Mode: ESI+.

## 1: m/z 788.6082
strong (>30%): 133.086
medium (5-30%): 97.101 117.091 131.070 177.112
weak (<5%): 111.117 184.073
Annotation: Tentatively CCCCCCCCCCCCCCCCOCCOCCOCCOCCOCCOCCOCCOCCOCCOCCOCCOCCO or a related isomer (C40H82O13, [M+NH4]+). RT 9.6 min.
Possible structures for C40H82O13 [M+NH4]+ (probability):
0.58 CCCCCCCCCCCCCCCCOCCOCCOCCOCCOCCOCCOCCOCCOCCOCCOCCOCCO
0.04 CCCCCCCCC(CCCCCC)COCCOCCOCCOCCOCCOCCOCCOCCOCCOCCOCCOCCO
0.38 not listed
Peak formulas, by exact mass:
97.101 C7H13+
111.117 C8H15+
117.091 C6H13O2+
131.070 C6H11O3+
133.086 C6H13O3+
177.112 C8H17O4+

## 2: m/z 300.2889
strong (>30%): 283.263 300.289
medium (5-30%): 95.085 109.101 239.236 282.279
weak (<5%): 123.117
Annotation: [M+H]+ of C18H37NO2; probably Palmitoylethanolamide, CCCCCCCCCCCCCCCC(=O)NCCO or a near isomer. RT 8.8 min.
Possible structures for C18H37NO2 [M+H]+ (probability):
0.75 Palmitoylethanolamide, CCCCCCCCCCCCCCCC(=O)NCCO
0.04 2-aminoethyl hexadecanoate, CCCCCCCCCCCCCCCC(=O)OCCN
0.21 not listed
Peak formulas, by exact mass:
95.085 C7H11+
109.101 C8H13+ loss of C10H25NO2
123.117 C9H15+ loss of C9H23NO2
239.236 C16H31O+ loss of C2H7NO
282.279 C18H36NO+ loss of H2O
283.263 C18H35O2+ loss of NH3
300.289 C18H38NO2+ precursor

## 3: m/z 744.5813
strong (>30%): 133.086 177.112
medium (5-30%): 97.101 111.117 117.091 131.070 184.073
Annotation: Tentatively CCCCCCCCCCCCCCCCOCCOCCOCCOCCOCCOCCOCCOCCOCCOCCOCCO or a related isomer (C38H78O12, [M+NH4]+). RT 9.8 min.
Possible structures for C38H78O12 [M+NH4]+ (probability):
0.62 CCCCCCCCCCCCCCCCOCCOCCOCCOCCOCCOCCOCCOCCOCCOCCOCCO
0.38 not listed
Peak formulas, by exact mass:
97.101 C7H13+
111.117 C8H15+
117.091 C6H13O2+
131.070 C6H11O3+
133.086 C6H13O3+
177.112 C8H17O4+

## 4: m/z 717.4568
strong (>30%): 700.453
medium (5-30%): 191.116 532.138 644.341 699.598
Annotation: [M+NH4]+ of C42H57N3O6, probably Antioxidant TH-1790, Cc1cc(C(C)(C)C)c(O)c(C)c1Cn1c(=O)n(Cc2c(C)cc(C(C)(C)C)c(O)c2C)c(=O)n(Cc2c(C)cc(C(C)(C)C)c(O)c2C)c1=O. A better scan would help confirm this. RT 10.5 min.
Possible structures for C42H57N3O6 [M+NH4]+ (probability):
0.76 Antioxidant TH-1790, Cc1cc(C(C)(C)C)c(O)c(C)c1Cn1c(=O)n(Cc2c(C)cc(C(C)(C)C)c(O)c2C)c(=O)n(Cc2c(C)cc(C(C)(C)C)c(O)c2C)c1=O
0.24 not listed
Peak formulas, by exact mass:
700.453 C42H60N4O5+•

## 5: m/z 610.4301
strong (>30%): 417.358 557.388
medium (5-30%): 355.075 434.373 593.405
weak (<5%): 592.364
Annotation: Likely formula C34H56O8 ([M+NH4]+, ion C34H60NO8+). Class: Prenol lipids. A better scan would help confirm this. RT 9.6 min.
Possible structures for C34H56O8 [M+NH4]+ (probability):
0.11 Cc1c(OC2OC(C(=O)O)C(O)C(O)C2O)cc2c(c1C)OC(C)(CCCC(C)CCCC(C)CCCC(C)C)CC2 (in silico)
0.89 not listed
Peak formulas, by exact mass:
417.358 C24H49O5+ loss of C10H11NO3
434.373 C28H50O3+•
593.405 C34H57O8+ loss of NH3

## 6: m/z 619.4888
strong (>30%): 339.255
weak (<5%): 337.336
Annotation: Ion formula probably C36H68NaO6+. A better scan would help confirm this. RT 8.7 min.

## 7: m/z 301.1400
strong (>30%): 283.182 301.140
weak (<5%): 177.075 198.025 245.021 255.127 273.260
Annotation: The ion is C16H22NaO4+. This ion alone may not settle the call. RT 9.2 min.

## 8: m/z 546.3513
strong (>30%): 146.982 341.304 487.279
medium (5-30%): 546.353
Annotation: Likely the lipid LPC 18:0 (C26H54NO7P, [M+Na]+). RT 8.6 min.
Peak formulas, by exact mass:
146.982 C2H5NaO4P+
341.304 C21H41O3+
487.279 C23H45NaO7P+ loss of C3H9N
546.353 C26H54NNaO7P+ precursor

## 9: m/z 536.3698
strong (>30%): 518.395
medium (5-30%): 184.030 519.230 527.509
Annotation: The ion is C27H55NO7P+. A better scan would help confirm this. Much of the strong signal is not assigned to this ion. RT 8.5 min.

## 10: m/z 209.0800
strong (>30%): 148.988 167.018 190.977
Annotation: Ion formula probably C11H13O4+. A better scan would help confirm this. Much of the strong signal is not assigned to this ion. RT 9.8 min.

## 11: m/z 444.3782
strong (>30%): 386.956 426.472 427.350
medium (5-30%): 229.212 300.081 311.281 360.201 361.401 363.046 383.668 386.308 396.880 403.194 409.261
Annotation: Reads as siloxane background ion. A better scan would help confirm this. RT 9.7 min.

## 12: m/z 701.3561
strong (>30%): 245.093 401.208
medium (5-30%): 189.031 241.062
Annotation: Ion formula probably C35H59O10P2+. RT 8.5 min.
Peak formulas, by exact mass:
189.031 C7H10O4P+
241.062 C11H14O4P+
245.093 C11H18O4P+
401.208 C20H34O6P+

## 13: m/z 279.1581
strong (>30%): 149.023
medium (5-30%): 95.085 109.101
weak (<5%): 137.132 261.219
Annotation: Tentatively Dibutyl phthalate, CCCCOC(=O)c1ccccc1C(=O)OCCCC or a related isomer (C16H22O4, [M+H]+). Class: Benzene and substituted derivatives. RT 8.3 min.
Possible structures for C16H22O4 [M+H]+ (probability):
0.51 Dibutyl phthalate, CCCCOC(=O)c1ccccc1C(=O)OCCCC
0.07 Diisobutyl phthalate, CC(C)COC(=O)c1ccccc1C(=O)OCC(C)C
0.05 MEHP, CCCCC(CC)COC(=O)c1ccccc1C(=O)O
0.37 not listed
Peak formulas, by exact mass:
95.085 C7H11+ loss of C9H12O4
109.101 C8H13+ loss of C8H10O4
137.132 C10H17+ loss of C6H6O4
149.023 C8H5O3+ loss of C8H18O

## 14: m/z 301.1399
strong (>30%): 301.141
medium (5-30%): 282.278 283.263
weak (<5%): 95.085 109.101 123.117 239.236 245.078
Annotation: Ion formula probably C16H22NaO4+. RT 8.8 min.

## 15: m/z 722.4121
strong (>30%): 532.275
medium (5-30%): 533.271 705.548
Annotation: [M+Na]+ of C42H57N3O6; best candidate, uncertain: Antioxidant TH-1790, Cc1cc(C(C)(C)C)c(O)c(C)c1Cn1c(=O)n(Cc2c(C)cc(C(C)(C)C)c(O)c2C)c(=O)n(Cc2c(C)cc(C(C)(C)C)c(O)c2C)c1=O. Class: Benzene and substituted derivatives. A better scan would help confirm this. RT 10.5 min.
Possible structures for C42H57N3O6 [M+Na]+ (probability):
0.53 Antioxidant TH-1790, Cc1cc(C(C)(C)C)c(O)c(C)c1Cn1c(=O)n(Cc2c(C)cc(C(C)(C)C)c(O)c2C)c(=O)n(Cc2c(C)cc(C(C)(C)C)c(O)c2C)c1=O
0.03 CCc1cc(Cn2c(=O)n(Cc3cc(CC)c(O)c(C(C)(C)C)c3)c(=O)n(Cc3cc(CC)c(O)c(C(C)(C)C)c3)c2=O)cc(C(C)(C)C)c1O
0.03 CC(C)c1cc(Cn2c(=O)n(Cc3cc(C(C)C)c(O)c(C(C)C)c3)c(=O)n(Cc3cc(C(C)C)c(O)c(C(C)C)c3)c2=O)cc(C(C)C)c1O
0.41 not listed
Peak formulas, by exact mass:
532.275 C29H39N3NaO5+ loss of C13H18O
533.271 C30H40NNaO6+•

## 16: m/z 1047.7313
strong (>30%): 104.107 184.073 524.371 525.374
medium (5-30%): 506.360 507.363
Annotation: The ion is C52H109N2O14P2+. RT 9.0 min.
Peak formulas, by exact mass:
104.107 C5H14NO+
184.073 C5H15NO4P+

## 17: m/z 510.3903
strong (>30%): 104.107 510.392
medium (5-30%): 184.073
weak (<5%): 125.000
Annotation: Likely the lipid LPC O-18:0 (C26H56NO6P, [M+H]+). RT 9.9 min.
Peak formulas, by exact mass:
104.107 C5H14NO+
125.000 C2H6O4P+
184.073 C5H15NO4P+
510.392 C26H57NO6P+ precursor

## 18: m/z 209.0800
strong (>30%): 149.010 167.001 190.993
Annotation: The ion is C11H13O4+. A better scan would help confirm this. Much of the strong signal is not assigned to this ion. RT 8.9 min.

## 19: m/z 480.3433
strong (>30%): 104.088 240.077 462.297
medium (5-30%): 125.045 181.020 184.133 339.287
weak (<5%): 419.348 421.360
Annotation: Ion formula probably C24H51NO6P+. A better scan would help confirm this. RT 8.1 min.

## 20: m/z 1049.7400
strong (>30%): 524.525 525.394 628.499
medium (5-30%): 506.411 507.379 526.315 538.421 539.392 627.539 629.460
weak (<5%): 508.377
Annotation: Ion formula probably C52H109N2O14P2+. What was isolated is the M+2 isotope of that ion. RT 9.1 min.

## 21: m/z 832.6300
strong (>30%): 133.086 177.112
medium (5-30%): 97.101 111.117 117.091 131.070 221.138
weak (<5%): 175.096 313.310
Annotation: Tentatively CCCCCCCCCCCCCCCCOCCOCCOCCOCCOCCOCCOCCOCCOCCOCCOCCOCCOCCO or a related isomer (C42H86O14, [M+NH4]+). Class: Organooxygen compounds. RT 9.5 min.
Possible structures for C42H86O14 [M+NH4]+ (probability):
0.56 CCCCCCCCCCCCCCCCOCCOCCOCCOCCOCCOCCOCCOCCOCCOCCOCCOCCOCCO
0.44 not listed
Peak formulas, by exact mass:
97.101 C7H13+
111.117 C8H15+
117.091 C6H13O2+
131.070 C6H11O3+
133.086 C6H13O3+
175.096 C8H15O4+
177.112 C8H17O4+
221.138 C10H21O5+
313.310 C20H41O2+

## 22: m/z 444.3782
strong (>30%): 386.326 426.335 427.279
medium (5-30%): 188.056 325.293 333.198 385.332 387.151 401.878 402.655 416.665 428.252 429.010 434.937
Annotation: Reads as siloxane background ion. A better scan would help confirm this. RT 10.3 min.

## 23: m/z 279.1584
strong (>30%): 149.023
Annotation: Likely formula C16H22O4 ([M+H]+, ion C16H23O4+). RT 9.5 min.
Possible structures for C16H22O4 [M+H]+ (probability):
0.29 Dibutyl phthalate, CCCCOC(=O)c1ccccc1C(=O)OCCCC
0.08 Diisobutyl phthalate, CC(C)COC(=O)c1ccccc1C(=O)OCC(C)C
0.06 Octyl hydrogen phthalate, CCCCCCCCOC(=O)c1ccccc1C(=O)O
0.57 not listed
Peak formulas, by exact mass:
149.023 C8H5O3+ loss of C8H18O

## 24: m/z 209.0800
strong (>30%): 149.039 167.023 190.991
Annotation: Ion formula probably C11H13O4+. Much of the strong signal is not assigned to this ion. RT 10.7 min.

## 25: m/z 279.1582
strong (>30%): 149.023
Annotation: Tentatively Dibutyl phthalate, CCCCOC(=O)c1ccccc1C(=O)OCCCC or a related isomer (C16H22O4, [M+H]+). RT 8.8 min.
Possible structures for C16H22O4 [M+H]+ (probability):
0.52 Dibutyl phthalate, CCCCOC(=O)c1ccccc1C(=O)OCCCC
0.07 Diisobutyl phthalate, CC(C)COC(=O)c1ccccc1C(=O)OCC(C)C
0.05 MEHP, CCCCC(CC)COC(=O)c1ccccc1C(=O)O
0.36 not listed
Peak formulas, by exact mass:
149.023 C8H5O3+ loss of C8H18O

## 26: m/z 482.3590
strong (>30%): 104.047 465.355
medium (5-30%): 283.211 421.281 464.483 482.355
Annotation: Likely the lipid LPC O-16:0 (C24H52NO6P, [M+H]+). A better scan would help confirm this. RT 8.3 min.

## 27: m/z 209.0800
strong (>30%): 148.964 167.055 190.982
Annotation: Ion formula probably C11H13O4+. Much of the strong signal is not assigned to this ion. RT 9.2 min.

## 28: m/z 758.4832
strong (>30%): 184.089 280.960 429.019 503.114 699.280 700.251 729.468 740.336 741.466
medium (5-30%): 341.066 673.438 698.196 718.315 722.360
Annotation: Ion formula probably C44H64N5O6+. This ion alone may not settle the call. RT 10.5 min.

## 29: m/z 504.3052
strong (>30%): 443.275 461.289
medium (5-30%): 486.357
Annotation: The ion is C23H48NNaO7P+. A better scan would help confirm this. RT 9.3 min.

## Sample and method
Mass spectrometer: LTQ Velos ETD
Method: LC-MS/MS lipidomics positive mode
Run type: pooled QC
Title: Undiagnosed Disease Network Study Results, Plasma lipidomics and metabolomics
